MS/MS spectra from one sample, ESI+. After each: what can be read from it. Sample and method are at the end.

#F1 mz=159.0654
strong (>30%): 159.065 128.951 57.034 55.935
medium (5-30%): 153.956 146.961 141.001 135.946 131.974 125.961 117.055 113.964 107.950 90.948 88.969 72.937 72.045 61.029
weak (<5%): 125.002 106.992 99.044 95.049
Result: Best ion formula, uncertain: C7H11O4+. Observed at 104 s.

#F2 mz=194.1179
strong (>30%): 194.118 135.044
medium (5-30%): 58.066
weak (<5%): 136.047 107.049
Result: Tentatively (4-carboxyphenyl)methyl-trimethylazanium, C[N+](C)(C)Cc1ccc(C(=O)O)cc1 or a related isomer (C11H16NO2, [M]+). Confidence 0.52. Observed at 123 s.
Ranked candidates for C11H16NO2 [M]+: (4-carboxyphenyl)methyl-trimethylazanium, C[N+](C)(C)Cc1ccc(C(=O)O)cc1 0.47; (3-carboxyphenyl)methyl-trimethylazanium, C[N+](C)(C)Cc1cccc(C(=O)O)c1 0.06; not listed 0.47
Annotated peaks: 194.118 precursor; 135.044 C8H7O2+ (C3H9N lost); 58.066 C3H8N+

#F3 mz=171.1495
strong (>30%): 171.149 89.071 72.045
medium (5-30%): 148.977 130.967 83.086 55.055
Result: C9H19N2O+; most likely C9H18N2O as [M+H]+. No structure assigned. Confidence 0.89. Observed at 124 s.
Ranked candidates for C9H18N2O [M+H]+: 3-Cyclohexyl-1,1-dimethylurea, CN(C)C(=O)NC1CCCCC1 0.14; not listed 0.86
Annotated peaks: 171.149 precursor; 89.071 C3H9N2O+ (C6H10 lost); 83.086 C6H11+ (C3H8N2O lost); 72.045 C3H6NO+ (C6H13N lost); 55.055 C4H7+

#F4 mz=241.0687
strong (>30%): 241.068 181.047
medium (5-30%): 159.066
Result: [M+Na]+ of C9H14O6; best candidate, uncertain: triacetin, CC(=O)OCC(COC(C)=O)OC(C)=O. Confidence 0.69. Observed at 126 s.
Ranked candidates for C9H14O6 [M+Na]+: triacetin, CC(=O)OCC(COC(C)=O)OC(C)=O 0.69; dimethyl 3-acetyloxypentanedioate, COC(=O)CC(CC(=O)OC)OC(C)=O 0.05; not listed 0.26
Annotated peaks: 241.068 precursor; 181.047 C7H10NaO4+ (C2H4O2 lost); 159.066 C7H11O4+ (C2H3NaO2 lost)

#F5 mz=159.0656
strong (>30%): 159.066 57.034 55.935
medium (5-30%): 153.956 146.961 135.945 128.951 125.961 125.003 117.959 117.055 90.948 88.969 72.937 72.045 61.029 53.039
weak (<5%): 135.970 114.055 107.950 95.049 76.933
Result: Best ion formula, uncertain: C7H11O4+. Observed at 134 s.

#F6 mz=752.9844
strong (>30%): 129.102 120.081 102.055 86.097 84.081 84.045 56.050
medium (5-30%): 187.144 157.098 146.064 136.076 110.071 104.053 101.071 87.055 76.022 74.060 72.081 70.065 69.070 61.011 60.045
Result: Fragments with one fitting formula: 136.076 C8H10NO+, 129.102 C6H13N2O+, 120.081 C8H10N+, 110.071 C5H8N3+, 102.055 C4H8NO2+, 101.071 C4H9N2O+, 87.055 C3H7N2O+, 86.097 C5H12N+, 84.081 C5H10N+, 84.045 C4H6NO+, 74.060 C3H8NO+, 72.081 C4H10N+, 70.065 C4H8N+, 69.070 C5H9+, 60.045 C2H6NO+, 56.050 C3H6N+. Possible markers: 120.081 (phenylalanine immonium), 86.097 (leucine or isoleucine immonium), 84.081 (lysine or pipecolate immonium). Observed at 145 s.

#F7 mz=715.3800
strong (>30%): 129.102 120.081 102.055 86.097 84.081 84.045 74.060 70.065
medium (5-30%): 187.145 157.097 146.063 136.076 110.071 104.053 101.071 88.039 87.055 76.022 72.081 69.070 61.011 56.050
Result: Fragments with one fitting formula: 157.097 C7H13N2O2+, 136.076 C8H10NO+, 129.102 C6H13N2O+, 120.081 C8H10N+, 110.071 C5H8N3+, 102.055 C4H8NO2+, 101.071 C4H9N2O+, 88.039 C3H6NO2+, 87.055 C3H7N2O+, 86.097 C5H12N+, 84.081 C5H10N+, 84.045 C4H6NO+, 74.060 C3H8NO+, 72.081 C4H10N+, 70.065 C4H8N+, 69.070 C5H9+, 56.050 C3H6N+. Possible markers: 120.081 (phenylalanine immonium), 86.097 (leucine or isoleucine immonium), 84.081 (lysine or pipecolate immonium). Observed at 145 s.

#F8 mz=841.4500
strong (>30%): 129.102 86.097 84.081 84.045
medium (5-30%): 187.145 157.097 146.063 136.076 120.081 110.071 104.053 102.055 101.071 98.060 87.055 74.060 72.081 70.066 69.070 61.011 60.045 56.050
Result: Fragments with one fitting formula: 157.097 C7H13N2O2+, 129.102 C6H13N2O+, 120.081 C8H10N+, 110.071 C5H8N3+, 102.055 C4H8NO2+, 101.071 C4H9N2O+, 98.060 C5H8NO+, 87.055 C3H7N2O+, 86.097 C5H12N+, 84.081 C5H10N+, 84.045 C4H6NO+, 74.060 C3H8NO+, 72.081 C4H10N+, 70.066 C4H8N+, 69.070 C5H9+, 60.045 C2H6NO+, 56.050 C3H6N+. Possible markers: 120.081 (phenylalanine immonium), 86.097 (leucine or isoleucine immonium), 84.081 (lysine or pipecolate immonium). Observed at 148 s.

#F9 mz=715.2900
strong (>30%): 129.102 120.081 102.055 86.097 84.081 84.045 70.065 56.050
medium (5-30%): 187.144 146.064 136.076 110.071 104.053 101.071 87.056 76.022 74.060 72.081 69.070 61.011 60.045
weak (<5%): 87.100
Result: Fragments with one fitting formula: 136.076 C8H10NO+, 129.102 C6H13N2O+, 120.081 C8H10N+, 110.071 C5H8N3+, 102.055 C4H8NO2+, 101.071 C4H9N2O+, 87.056 C3H7N2O+, 86.097 C5H12N+, 84.081 C5H10N+, 84.045 C4H6NO+, 74.060 C3H8NO+, 72.081 C4H10N+, 70.065 C4H8N+, 69.070 C5H9+, 60.045 C2H6NO+, 56.050 C3H6N+. Possible markers: 120.081 (phenylalanine immonium), 86.097 (leucine or isoleucine immonium), 84.081 (lysine or pipecolate immonium). Observed at 148 s.

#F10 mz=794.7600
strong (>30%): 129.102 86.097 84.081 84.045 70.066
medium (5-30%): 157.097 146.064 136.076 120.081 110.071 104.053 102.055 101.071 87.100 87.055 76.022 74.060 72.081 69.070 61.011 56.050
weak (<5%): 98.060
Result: Fragments with one fitting formula: 157.097 C7H13N2O2+, 136.076 C8H10NO+, 129.102 C6H13N2O+, 120.081 C8H10N+, 110.071 C5H8N3+, 102.055 C4H8NO2+, 101.071 C4H9N2O+, 87.055 C3H7N2O+, 86.097 C5H12N+, 84.081 C5H10N+, 84.045 C4H6NO+, 74.060 C3H8NO+, 72.081 C4H10N+, 70.066 C4H8N+, 69.070 C5H9+, 56.050 C3H6N+. Possible markers: 120.081 (phenylalanine immonium), 86.097 (leucine or isoleucine immonium), 84.081 (lysine or pipecolate immonium). Observed at 148 s.

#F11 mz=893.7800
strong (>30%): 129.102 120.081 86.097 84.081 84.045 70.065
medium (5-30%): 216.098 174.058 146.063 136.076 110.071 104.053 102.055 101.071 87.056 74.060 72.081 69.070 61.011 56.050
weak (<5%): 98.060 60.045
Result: Fragments with one fitting formula: 136.076 C8H10NO+, 129.102 C6H13N2O+, 120.081 C8H10N+, 110.071 C5H8N3+, 102.055 C4H8NO2+, 101.071 C4H9N2O+, 87.056 C3H7N2O+, 86.097 C5H12N+, 84.081 C5H10N+, 84.045 C4H6NO+, 74.060 C3H8NO+, 72.081 C4H10N+, 70.065 C4H8N+, 69.070 C5H9+, 56.050 C3H6N+. Possible markers: 120.081 (phenylalanine immonium), 86.097 (leucine or isoleucine immonium), 84.081 (lysine or pipecolate immonium). Observed at 150 s.

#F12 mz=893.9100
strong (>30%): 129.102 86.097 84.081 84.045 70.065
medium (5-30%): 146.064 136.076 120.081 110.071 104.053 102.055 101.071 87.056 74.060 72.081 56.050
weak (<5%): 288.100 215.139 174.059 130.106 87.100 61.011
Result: Fragments with one fitting formula: 136.076 C8H10NO+, 129.102 C6H13N2O+, 120.081 C8H10N+, 110.071 C5H8N3+, 102.055 C4H8NO2+, 101.071 C4H9N2O+, 87.056 C3H7N2O+, 86.097 C5H12N+, 84.081 C5H10N+, 84.045 C4H6NO+, 74.060 C3H8NO+, 72.081 C4H10N+, 70.065 C4H8N+, 56.050 C3H6N+. Possible markers: 120.081 (phenylalanine immonium), 86.097 (leucine or isoleucine immonium), 84.081 (lysine or pipecolate immonium). Observed at 151 s.

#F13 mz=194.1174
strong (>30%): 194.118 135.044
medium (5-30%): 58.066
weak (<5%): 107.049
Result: Tentatively (4-carboxyphenyl)methyl-trimethylazanium, C[N+](C)(C)Cc1ccc(C(=O)O)cc1 or a related isomer (C11H16NO2, [M]+). Confidence 0.52. Observed at 154 s.
Ranked candidates for C11H16NO2 [M]+: (4-carboxyphenyl)methyl-trimethylazanium, C[N+](C)(C)Cc1ccc(C(=O)O)cc1 0.47; (3-carboxyphenyl)methyl-trimethylazanium, C[N+](C)(C)Cc1cccc(C(=O)O)c1 0.06; not listed 0.47
Annotated peaks: 194.118 precursor; 135.044 C8H7O2+ (C3H9N lost); 107.049 C7H7O+ (C4H9NO lost); 58.066 C3H8N+

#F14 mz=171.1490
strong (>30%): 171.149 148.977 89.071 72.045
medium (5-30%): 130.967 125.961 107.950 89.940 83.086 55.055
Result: Tentatively 3-Cyclohexyl-1,1-dimethylurea, CN(C)C(=O)NC1CCCCC1 or a related isomer (C9H18N2O, [M+H]+). Confidence 0.65. Observed at 156 s.
Ranked candidates for C9H18N2O [M+H]+: 3-Cyclohexyl-1,1-dimethylurea, CN(C)C(=O)NC1CCCCC1 0.30; not listed 0.70
Annotated peaks: 171.149 precursor; 89.071 C3H9N2O+ (C6H10 lost); 83.086 C6H11+ (C3H8N2O lost); 72.045 C3H6NO+ (C6H13N lost); 55.055 C4H7+

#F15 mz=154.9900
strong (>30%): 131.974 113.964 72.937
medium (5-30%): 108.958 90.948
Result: Likely inorganic or metal-containing ion. Confidence 0.80. Observed at 160 s.

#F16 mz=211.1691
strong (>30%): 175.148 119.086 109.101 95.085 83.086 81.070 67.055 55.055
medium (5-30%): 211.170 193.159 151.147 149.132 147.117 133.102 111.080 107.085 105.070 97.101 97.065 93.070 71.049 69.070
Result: Probably FA 13:1;O, C13H24O3, as [M+H-H2O]+. Confidence 0.74. Observed at 162 s.
Annotated peaks: 211.170 precursor; 193.159 C13H21O+ (H2O lost); 175.148 C13H19+ (2 H2O lost); 151.147 C11H19+ (C2H4O2 lost); 149.132 C11H17+ (C2H6O2 lost); 147.117 C11H15+ (C2H8O2 lost); 133.102 C10H13+ (C3H10O2 lost); 111.080 C7H11O+; 109.101 C8H13+; 107.085 C8H11+; 105.070 C8H9+; 97.101 C7H13+; 97.065 C6H9O+; 95.085 C7H11+; 93.070 C7H9+; 83.086 C6H11+; 81.070 C6H9+; 71.049 C4H7O+; 69.070 C5H9+; 67.055 C5H7+; 55.055 C4H7+

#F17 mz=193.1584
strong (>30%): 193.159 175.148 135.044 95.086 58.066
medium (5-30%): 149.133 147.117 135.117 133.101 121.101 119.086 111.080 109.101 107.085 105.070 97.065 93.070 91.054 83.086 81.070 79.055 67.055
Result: C13H21O+; most likely C13H20O as [M+H]+. No structure assigned. Confidence 0.81. Observed at 162 s.
Annotated peaks: 193.159 precursor; 175.148 C13H19+ (H2O lost); 149.133 C11H17+ (C2H4O lost); 147.117 C11H15+ (C2H6O lost); 135.117 C10H15+ (C3H6O lost); 133.101 C10H13+ (C3H8O lost); 121.101 C9H13+ (C4H8O lost); 119.086 C9H11+ (C4H10O lost); 111.080 C7H11O+ (C6H10 lost); 109.101 C8H13+ (C5H8O lost); 107.085 C8H11+ (C5H10O lost); 105.070 C8H9+ (C5H12O lost); 97.065 C6H9O+ (C7H12 lost); 95.086 C7H11+ (C6H10O lost); 93.070 C7H9+; 91.054 C7H7+; 83.086 C6H11+; 81.070 C6H9+; 79.055 C6H7+; 67.055 C5H7+

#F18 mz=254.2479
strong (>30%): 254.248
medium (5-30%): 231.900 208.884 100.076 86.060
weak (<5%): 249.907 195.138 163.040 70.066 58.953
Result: Best ion formula, uncertain: C16H32NO+. Observed at 169 s.

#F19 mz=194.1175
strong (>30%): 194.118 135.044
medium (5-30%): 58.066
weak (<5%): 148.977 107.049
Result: Tentatively (4-carboxyphenyl)methyl-trimethylazanium, C[N+](C)(C)Cc1ccc(C(=O)O)cc1 or a related isomer (C11H16NO2, [M]+). Confidence 0.52. Observed at 184 s.
Ranked candidates for C11H16NO2 [M]+: (4-carboxyphenyl)methyl-trimethylazanium, C[N+](C)(C)Cc1ccc(C(=O)O)cc1 0.47; (3-carboxyphenyl)methyl-trimethylazanium, C[N+](C)(C)Cc1cccc(C(=O)O)c1 0.06; not listed 0.47
Annotated peaks: 194.118 precursor; 135.044 C8H7O2+ (C3H9N lost); 107.049 C7H7O+ (C4H9NO lost); 58.066 C3H8N+

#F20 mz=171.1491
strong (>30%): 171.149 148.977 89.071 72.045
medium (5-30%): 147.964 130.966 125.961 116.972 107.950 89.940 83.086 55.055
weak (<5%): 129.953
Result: Tentatively 3-Cyclohexyl-1,1-dimethylurea, CN(C)C(=O)NC1CCCCC1 or a related isomer (C9H18N2O, [M+H]+). Confidence 0.64. Observed at 186 s.
Ranked candidates for C9H18N2O [M+H]+: 3-Cyclohexyl-1,1-dimethylurea, CN(C)C(=O)NC1CCCCC1 0.29; not listed 0.71
Annotated peaks: 171.149 precursor; 89.071 C3H9N2O+ (C6H10 lost); 83.086 C6H11+ (C3H8N2O lost); 72.045 C3H6NO+ (C6H13N lost); 55.055 C4H7+

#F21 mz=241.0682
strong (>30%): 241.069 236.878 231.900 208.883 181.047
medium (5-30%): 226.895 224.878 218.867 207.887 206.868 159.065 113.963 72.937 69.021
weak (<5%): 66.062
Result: Ion formula C9H14NaO6+; adduct and structure open. Much of the strong signal is not assigned to this ion. Observed at 187 s.

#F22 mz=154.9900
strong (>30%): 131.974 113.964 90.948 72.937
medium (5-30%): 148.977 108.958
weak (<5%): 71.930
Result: Likely inorganic or metal-containing ion. Confidence 0.80. Observed at 190 s.

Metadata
Instrument: Q Exactive
Run type: blank
Method: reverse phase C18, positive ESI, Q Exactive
Data set: ABX 3D Mouse Plates 1-16
Accession: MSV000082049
